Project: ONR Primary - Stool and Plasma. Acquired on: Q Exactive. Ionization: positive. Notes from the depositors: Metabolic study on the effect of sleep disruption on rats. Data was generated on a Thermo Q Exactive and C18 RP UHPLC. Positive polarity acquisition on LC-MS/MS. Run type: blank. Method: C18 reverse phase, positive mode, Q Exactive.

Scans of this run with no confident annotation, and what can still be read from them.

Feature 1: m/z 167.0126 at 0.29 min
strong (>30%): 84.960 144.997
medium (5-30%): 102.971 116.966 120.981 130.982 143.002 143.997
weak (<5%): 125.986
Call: Reads as inorganic or metal-containing ion. Confidence 0.80.

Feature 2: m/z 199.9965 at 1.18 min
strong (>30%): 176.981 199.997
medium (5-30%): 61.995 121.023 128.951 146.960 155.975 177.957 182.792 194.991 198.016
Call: Reads as inorganic or metal-containing ion. Confidence 0.80.

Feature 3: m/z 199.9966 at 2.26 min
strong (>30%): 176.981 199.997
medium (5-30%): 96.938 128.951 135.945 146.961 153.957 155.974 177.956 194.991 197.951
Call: Reads as inorganic or metal-containing ion. Confidence 0.80.

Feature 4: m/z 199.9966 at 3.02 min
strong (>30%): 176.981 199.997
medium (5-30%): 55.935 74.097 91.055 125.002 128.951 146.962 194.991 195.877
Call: Reads as inorganic or metal-containing ion. Confidence 0.80.

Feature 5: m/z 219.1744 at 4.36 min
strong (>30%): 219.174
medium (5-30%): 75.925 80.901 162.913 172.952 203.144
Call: Tentative composition C15H23O+.

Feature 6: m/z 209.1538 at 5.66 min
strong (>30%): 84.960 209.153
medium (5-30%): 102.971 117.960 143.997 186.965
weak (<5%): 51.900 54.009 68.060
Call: Composition C13H21O2+; not identified further. This scan alone may not settle the call.

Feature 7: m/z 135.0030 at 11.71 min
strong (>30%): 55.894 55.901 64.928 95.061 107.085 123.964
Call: Reads as inorganic or metal-containing ion. Confidence 0.65.
